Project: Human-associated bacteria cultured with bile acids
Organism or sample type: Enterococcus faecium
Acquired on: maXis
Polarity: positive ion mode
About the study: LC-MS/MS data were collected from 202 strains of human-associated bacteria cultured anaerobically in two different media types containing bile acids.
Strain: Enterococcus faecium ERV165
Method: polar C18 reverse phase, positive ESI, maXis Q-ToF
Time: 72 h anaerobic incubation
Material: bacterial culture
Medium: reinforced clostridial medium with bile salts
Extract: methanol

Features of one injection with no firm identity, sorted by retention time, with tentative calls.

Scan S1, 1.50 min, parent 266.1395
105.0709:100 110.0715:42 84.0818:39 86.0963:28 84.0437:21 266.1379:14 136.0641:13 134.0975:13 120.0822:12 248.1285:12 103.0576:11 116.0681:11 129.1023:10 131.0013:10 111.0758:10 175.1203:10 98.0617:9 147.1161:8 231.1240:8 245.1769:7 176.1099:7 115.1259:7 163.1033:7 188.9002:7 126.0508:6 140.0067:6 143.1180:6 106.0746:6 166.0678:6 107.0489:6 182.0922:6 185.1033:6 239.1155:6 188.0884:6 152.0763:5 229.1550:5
Ion formula probably C14H20NO4+. The call may need more than this one scan.

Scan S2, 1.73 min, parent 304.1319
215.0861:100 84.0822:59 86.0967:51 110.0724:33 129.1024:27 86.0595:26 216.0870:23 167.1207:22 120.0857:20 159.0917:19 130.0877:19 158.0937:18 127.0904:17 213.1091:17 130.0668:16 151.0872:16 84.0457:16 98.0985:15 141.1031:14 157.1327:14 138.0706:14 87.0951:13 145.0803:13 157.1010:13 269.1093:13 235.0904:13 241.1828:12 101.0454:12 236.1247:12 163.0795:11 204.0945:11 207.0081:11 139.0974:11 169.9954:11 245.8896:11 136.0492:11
By mass alone: 159.0917 C10H11N2+, 157.1010 C12H13+, 141.1031 C7H13N2O+, 139.0974 C6H11N4+, 129.1024 C6H13N2O+, 86.0967 C5H12N+, 86.0595 C4H8NO+.

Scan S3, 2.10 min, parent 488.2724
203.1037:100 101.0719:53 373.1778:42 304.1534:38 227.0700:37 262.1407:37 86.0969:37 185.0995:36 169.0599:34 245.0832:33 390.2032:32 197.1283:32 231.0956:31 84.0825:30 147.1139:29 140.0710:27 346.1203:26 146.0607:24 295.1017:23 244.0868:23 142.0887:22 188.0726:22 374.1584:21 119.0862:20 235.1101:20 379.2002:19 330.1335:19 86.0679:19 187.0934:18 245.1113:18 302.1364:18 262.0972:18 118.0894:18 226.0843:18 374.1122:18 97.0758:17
By mass alone: 169.0599 C7H9N2O3+, 140.0710 C7H10NO2+, 119.0862 C9H11+, 97.0758 C5H9N2+, 86.0969 C5H12N+.

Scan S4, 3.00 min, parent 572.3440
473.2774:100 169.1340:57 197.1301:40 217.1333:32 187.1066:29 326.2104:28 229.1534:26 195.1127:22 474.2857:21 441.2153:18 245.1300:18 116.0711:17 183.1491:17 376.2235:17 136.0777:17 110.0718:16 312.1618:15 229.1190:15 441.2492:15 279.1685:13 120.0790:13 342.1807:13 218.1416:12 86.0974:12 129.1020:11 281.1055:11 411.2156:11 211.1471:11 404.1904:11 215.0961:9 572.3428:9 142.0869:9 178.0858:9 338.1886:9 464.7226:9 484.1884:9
Ion formula probably C30H46N5O6+. Confidence 0.57.
Peaks: 572.3428 precursor | 473.2774 C25H37N4O5+ (loss of C5H9NO) | 441.2492 C24H33N4O4+ | 441.2153 C23H29N4O5+ | 411.2156 C25H31O5+ | 404.1904 C19H26N5O5+ | 376.2235 C20H30N3O4+ | 342.1807 C19H24N3O3+ | 326.2104 C21H28NO2+ | 312.1618 C22H20N2+• | 281.1055 C17H15NO3+• | 229.1190 C10H17N2O4+ | 218.1416 C13H18N2O+• | 217.1333 C13H17N2O+ | 211.1471 C16H19+ | 195.1127 C10H15N2O2+ | 183.1491 C10H19N2O+ | 178.0858 C10H12NO2+ | 169.1340 C9H17N2O+ | 142.0869 C7H12NO2+ | 129.1020 C6H13N2O+ | 116.0711 C5H10NO2+ | 110.0718 C5H8N3+

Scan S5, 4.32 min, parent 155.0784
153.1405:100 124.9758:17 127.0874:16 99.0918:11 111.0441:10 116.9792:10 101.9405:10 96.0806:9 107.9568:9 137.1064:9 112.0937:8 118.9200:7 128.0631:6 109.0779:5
By mass alone: 99.0918 C5H11N2+.

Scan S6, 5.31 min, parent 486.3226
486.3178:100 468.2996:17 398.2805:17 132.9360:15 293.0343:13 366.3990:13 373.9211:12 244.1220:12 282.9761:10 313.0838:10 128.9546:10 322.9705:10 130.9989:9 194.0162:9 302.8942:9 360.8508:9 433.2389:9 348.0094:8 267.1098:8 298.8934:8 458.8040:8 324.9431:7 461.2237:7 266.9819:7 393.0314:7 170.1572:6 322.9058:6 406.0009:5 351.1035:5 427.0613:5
Ion formula probably C27H45NNaO5+. Another ion of the same compound would help confirm this.

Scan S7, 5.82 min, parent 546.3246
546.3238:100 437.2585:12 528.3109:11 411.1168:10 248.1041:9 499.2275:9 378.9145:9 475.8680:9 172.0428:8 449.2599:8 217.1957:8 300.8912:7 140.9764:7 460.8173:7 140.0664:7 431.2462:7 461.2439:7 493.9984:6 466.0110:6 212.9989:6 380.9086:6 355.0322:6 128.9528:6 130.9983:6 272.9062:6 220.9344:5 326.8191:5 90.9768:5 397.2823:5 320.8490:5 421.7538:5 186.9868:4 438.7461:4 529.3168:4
Ion formula probably C29H49NNaO5S+. Another ion of the same compound would help confirm this.
